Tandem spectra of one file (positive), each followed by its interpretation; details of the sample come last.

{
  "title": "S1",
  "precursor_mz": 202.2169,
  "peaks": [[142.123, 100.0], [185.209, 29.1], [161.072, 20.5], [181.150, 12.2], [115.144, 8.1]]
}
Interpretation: Tentative composition C12H28NO+. Some main peaks are unassigned, so the spectrum may be mixed. Observed at 21.2 min.

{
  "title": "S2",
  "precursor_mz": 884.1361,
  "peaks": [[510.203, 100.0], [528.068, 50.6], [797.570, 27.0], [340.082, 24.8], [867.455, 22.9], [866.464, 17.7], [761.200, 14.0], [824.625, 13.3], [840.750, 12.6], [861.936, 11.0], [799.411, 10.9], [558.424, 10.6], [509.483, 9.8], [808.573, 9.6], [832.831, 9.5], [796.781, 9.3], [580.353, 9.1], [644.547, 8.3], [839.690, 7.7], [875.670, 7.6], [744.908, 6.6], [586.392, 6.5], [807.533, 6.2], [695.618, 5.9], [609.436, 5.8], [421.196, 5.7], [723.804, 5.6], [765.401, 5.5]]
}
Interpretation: Tentative composition C25H41N7O20P3S+. This scan alone may not settle the call. Estimated probability 0.72. Observed at 21.2 min.

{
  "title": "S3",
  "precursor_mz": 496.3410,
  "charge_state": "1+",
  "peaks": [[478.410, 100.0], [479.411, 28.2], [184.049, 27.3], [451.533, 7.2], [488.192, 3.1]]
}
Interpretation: The ion is C24H51NO7P+. This scan alone may not settle the call. Some main peaks are unassigned, so the spectrum may be mixed. Observed at 21.3 min.

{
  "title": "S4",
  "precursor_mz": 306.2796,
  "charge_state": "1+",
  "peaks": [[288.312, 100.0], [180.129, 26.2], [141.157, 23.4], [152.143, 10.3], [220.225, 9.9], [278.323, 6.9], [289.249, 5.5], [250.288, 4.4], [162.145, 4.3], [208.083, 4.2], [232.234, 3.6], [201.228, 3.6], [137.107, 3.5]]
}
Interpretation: Tentative composition C20H36NO+. Some main peaks are unassigned, so the spectrum may be mixed. Observed at 21.3 min.

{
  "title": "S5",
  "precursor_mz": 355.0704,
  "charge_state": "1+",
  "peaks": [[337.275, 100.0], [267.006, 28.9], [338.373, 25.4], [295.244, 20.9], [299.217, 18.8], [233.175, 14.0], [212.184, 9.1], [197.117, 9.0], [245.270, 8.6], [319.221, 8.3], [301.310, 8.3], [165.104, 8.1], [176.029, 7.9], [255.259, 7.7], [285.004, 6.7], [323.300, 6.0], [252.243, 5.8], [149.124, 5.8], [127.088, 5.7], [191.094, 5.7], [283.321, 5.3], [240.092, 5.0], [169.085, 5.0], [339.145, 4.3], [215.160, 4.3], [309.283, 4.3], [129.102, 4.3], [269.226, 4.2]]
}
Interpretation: Reads as siloxane background ion. This scan alone may not settle the call. Estimated probability 0.93. Observed at 21.4 min.

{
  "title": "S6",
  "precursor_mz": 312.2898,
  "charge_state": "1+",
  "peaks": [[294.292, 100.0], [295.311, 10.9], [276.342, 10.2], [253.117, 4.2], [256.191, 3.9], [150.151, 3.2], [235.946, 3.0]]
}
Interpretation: Tentative composition C19H38NO2+. Some main peaks are unassigned, so the spectrum may be mixed. Observed at 21.4 min.

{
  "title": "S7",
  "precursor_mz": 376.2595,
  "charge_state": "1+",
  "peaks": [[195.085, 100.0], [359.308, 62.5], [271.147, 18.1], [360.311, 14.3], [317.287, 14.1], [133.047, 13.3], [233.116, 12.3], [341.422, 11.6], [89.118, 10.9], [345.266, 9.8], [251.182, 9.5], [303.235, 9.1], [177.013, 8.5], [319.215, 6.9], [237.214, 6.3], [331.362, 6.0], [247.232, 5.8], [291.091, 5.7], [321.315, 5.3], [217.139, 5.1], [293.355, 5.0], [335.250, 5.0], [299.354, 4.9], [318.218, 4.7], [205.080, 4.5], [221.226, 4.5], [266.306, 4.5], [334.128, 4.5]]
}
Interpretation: Tentative composition C21H34N3O3+. This scan alone may not settle the call. Some main peaks are unassigned, so the spectrum may be mixed. Observed at 21.4 min.

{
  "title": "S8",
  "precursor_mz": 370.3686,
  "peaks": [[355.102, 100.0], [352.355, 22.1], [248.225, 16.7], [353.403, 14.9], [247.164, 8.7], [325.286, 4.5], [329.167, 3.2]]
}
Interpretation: Tentative composition C23H48NO2+. Some main peaks are unassigned, so the spectrum may be mixed. Observed at 21.5 min.

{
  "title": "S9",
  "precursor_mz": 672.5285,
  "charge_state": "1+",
  "peaks": [[133.086, 100.0, "C6H13O3+"], [177.112, 33.7, "C8H17O4+"], [184.074, 21.7, "C9H12O4+•"], [117.091, 9.8, "C6H13O2+"], [97.101, 4.4, "C7H13+"], [131.071, 3.7], [285.278, 3.1], [111.117, 3.1]]
}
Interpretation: Tentatively CCCCCCCCCCCCCCOCCOCCOCCOCCOCCOCCOCCOCCOCCOCCO or a related isomer (C34H70O11, [M+NH4]+). Likely class: Organooxygen compounds. Estimated probability 0.52. Observed at 21.6 min.
Chance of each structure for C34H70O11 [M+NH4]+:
  CCCCCCCCCCCCCCOCCOCCOCCOCCOCCOCCOCCOCCOCCOCCO (0.38)
  something else (0.62)

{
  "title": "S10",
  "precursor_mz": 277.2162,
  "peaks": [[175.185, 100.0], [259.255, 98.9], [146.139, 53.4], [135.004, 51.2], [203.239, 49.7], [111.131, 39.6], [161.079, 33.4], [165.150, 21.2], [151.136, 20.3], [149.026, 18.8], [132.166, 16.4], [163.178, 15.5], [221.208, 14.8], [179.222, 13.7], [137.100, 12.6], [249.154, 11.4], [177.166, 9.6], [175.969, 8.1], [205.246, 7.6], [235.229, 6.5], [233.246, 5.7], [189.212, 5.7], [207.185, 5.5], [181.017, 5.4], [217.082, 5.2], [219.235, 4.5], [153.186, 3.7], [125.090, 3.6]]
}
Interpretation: The ion is C18H29O2+. This scan alone may not settle the call. Some main peaks are unassigned, so the spectrum may be mixed. Observed at 21.7 min.

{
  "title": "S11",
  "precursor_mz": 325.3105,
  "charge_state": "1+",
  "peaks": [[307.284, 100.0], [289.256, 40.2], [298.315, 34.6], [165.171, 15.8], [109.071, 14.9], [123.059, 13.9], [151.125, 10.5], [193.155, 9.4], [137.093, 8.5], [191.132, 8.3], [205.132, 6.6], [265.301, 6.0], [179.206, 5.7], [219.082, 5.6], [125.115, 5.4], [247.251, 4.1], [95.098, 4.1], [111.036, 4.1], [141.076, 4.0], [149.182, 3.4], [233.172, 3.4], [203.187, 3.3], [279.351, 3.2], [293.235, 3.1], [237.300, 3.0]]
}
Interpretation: The ion is C21H41O2+. This scan alone may not settle the call. Some main peaks are unassigned, so the spectrum may be mixed. Observed at 21.7 min.

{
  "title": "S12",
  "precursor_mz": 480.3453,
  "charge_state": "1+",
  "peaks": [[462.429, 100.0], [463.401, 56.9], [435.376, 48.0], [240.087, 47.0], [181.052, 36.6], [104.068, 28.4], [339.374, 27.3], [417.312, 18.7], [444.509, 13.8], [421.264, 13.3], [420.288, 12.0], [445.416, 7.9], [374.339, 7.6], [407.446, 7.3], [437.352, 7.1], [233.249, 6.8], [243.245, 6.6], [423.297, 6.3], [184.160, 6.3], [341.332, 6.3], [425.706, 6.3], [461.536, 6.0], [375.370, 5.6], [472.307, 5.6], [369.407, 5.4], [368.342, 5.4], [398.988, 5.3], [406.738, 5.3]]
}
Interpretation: The ion is C24H51NO6P+. This scan alone may not settle the call. Observed at 21.8 min.

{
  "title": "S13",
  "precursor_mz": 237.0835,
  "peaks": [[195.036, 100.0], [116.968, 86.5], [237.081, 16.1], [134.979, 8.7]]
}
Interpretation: Probably not a sample metabolite as such: calcium adduct ion, CaC8H21O3S+. Estimated probability 0.93. Observed at 21.8 min.

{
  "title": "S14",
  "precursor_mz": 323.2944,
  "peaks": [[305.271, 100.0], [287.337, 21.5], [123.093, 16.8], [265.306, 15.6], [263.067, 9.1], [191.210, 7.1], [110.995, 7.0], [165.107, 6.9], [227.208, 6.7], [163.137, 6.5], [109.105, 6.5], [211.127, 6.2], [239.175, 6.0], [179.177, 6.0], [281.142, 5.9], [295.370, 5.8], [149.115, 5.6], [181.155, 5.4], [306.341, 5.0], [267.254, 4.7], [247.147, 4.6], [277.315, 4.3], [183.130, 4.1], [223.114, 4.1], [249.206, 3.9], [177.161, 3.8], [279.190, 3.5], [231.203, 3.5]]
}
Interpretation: The ion is C21H39O2+. This scan alone may not settle the call. Some main peaks are unassigned, so the spectrum may be mixed. Observed at 21.8 min.

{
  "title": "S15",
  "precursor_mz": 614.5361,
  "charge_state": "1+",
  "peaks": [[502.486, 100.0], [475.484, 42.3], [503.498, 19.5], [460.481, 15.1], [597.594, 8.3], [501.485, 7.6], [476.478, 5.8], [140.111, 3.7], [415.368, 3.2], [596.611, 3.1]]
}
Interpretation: Tentative composition C36H72NO6+. This scan alone may not settle the call. Observed at 21.8 min.

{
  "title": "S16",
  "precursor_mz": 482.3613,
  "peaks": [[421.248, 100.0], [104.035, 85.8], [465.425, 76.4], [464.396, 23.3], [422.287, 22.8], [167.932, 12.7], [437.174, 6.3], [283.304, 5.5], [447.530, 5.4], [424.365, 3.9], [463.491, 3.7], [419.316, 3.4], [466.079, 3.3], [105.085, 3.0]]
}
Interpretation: Tentative composition C24H53NO6P+. This scan alone may not settle the call. Some main peaks are unassigned, so the spectrum may be mixed. Observed at 21.9 min.

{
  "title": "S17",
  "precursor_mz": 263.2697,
  "peaks": [[132.138, 100.0, "C7H18NO+"], [245.227, 19.6], [109.101, 8.1, "C8H13+"], [123.117, 6.2, "C9H15+"], [95.085, 4.9, "C7H11+"], [97.101, 4.8, "C7H13+"], [151.149, 4.5], [137.132, 4.4, "C10H17+"], [121.101, 4.2, "C9H13+"], [163.150, 3.4], [165.128, 3.1], [179.144, 3.1]]
}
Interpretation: Tentative composition C14H35N2O2+. This scan alone may not settle the call. Estimated probability 0.73. Observed at 21.9 min.

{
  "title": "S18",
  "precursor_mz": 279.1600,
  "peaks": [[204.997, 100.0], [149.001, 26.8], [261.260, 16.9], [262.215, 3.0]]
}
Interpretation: The ion is C16H23O4+. This scan alone may not settle the call. Some main peaks are unassigned, so the spectrum may be mixed. Observed at 22.0 min.

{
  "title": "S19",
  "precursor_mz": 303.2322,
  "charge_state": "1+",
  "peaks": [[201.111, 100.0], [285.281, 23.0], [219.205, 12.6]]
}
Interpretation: The ion is C20H31O2+. This scan alone may not settle the call. Some main peaks are unassigned, so the spectrum may be mixed. Observed at 22.2 min.

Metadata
Organism: Homo sapiens
Instrument: LTQ Orbitrap Velos
Treatment: icMERS-CoV infection
Method: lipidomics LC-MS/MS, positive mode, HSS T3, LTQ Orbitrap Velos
Time: 36 h
Material: primary lung fibroblasts
Title: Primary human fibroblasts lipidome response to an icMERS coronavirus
